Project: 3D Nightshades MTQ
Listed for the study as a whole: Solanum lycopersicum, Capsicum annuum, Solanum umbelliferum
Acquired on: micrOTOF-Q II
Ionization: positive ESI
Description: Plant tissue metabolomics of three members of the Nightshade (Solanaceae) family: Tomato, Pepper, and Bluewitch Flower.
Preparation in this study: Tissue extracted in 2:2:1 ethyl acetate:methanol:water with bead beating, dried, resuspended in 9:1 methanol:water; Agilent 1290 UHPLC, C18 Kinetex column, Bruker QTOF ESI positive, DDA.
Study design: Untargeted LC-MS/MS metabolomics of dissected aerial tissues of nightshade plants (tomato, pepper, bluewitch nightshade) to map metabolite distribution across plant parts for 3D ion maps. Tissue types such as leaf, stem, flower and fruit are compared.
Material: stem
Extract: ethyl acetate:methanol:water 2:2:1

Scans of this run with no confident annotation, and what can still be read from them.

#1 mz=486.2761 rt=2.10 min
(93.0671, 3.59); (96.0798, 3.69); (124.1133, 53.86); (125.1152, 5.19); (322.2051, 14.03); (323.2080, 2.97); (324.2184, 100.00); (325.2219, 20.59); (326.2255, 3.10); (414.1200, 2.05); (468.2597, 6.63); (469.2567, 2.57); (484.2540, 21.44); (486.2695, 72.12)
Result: Tentative composition C24H40NO9+. This scan alone may not settle the call. (p = 0.86).
Peak formulas, by exact mass: 124.1133 = C8H14N+; 322.2051 = C18H28NO4+; 324.2184 = C18H30NO4+; 468.2597 = C24H38NO8+ loss of H2O; 486.2695 = precursor

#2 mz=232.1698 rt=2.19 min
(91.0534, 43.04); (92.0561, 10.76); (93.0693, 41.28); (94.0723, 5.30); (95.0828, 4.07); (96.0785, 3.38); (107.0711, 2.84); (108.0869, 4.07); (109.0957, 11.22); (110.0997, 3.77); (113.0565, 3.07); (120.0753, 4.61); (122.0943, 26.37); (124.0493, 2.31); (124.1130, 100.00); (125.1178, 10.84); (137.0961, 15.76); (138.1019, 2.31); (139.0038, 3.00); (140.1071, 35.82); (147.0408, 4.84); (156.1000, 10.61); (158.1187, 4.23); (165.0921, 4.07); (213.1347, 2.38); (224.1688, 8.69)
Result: Likely formula C15H21NO ([M+H]+, ion C15H22NO+). (p = 0.76).
Peak formulas, by exact mass: 91.0534 = C7H7+; 93.0693 = C7H9+; 124.1130 = C8H14N+; 137.0961 = C9H13O+ loss of C6H9N; 140.1071 = C8H14NO+ loss of C7H8

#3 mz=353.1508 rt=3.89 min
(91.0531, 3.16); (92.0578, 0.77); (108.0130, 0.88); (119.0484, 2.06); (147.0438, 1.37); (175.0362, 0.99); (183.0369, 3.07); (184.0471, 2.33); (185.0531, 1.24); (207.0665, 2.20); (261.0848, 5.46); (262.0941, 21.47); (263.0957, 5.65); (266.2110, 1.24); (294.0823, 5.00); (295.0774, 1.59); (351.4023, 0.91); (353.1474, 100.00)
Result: Likely Benzyltriphenylphosphonium, c1ccc(C[P+](c2ccccc2)(c2ccccc2)c2ccccc2)cc1 (C25H22P, [M]+).

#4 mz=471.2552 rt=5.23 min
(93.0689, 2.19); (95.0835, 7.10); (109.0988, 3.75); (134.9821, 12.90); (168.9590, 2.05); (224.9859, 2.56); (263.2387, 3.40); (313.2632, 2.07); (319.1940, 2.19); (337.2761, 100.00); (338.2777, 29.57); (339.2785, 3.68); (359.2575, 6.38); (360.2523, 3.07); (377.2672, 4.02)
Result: Likely formula C22H41O7P ([M+Na]+, ion C22H41NaO7P+). Likely class: Glycerophospholipids. (p = 0.88).
Peak formulas, by exact mass: 134.9821 = CH5NaO4P+; 337.2761 = C21H37O3+; 359.2575 = C21H36NaO3+; 377.2672 = C21H38NaO4+ loss of CH3O3P
Chance of each structure for C22H41O7P [M+Na]+: CCCCCC=CCC=CCCCCCCCC(=O)OCC(O)COP(=O)(O)OC (0.48); CCCCCC=CCC=CCCCCCCCC(=O)OC(CO)COP(=O)(O)OC (in silico) (0.06); not listed (0.46)

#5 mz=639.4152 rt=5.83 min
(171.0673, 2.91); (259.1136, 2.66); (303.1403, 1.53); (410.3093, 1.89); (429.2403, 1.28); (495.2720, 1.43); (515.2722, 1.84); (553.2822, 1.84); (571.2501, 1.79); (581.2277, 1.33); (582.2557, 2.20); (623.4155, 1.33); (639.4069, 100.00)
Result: Tentative composition C33H60NaO10+. Another ion of the same compound would help confirm this.

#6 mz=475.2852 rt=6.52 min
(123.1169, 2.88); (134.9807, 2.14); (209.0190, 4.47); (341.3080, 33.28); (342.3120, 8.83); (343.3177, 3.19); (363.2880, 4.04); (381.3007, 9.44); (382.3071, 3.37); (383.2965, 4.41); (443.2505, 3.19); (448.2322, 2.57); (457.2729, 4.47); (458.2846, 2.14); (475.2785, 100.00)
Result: Likely formula C22H45O7P ([M+Na]+, ion C22H45NaO7P+). Likely class: Glycerophospholipids. (p = 0.78).
Peak formulas, by exact mass: 123.1169 = C9H15+; 134.9807 = CH5NaO4P+; 341.3080 = C21H41O3+; 363.2880 = C21H40NaO3+; 381.3007 = C21H42NaO4+ loss of CH3O3P; 383.2965 = C19H44O5P+ loss of C3HNaO2; 443.2505 = C21H41NaO6P+ loss of CH4O; 457.2729 = C22H43NaO6P+ loss of H2O; 475.2785 = precursor
Chance of each structure for C22H45O7P [M+Na]+: CCCCCCCCCCCCCCCCCC(=O)OCC(O)COP(=O)(O)OC (0.46); CCCCCCCCCCCCCCCCCC(=O)OC(CO)COP(=O)(O)OC (in silico) (0.03); not listed (0.51)
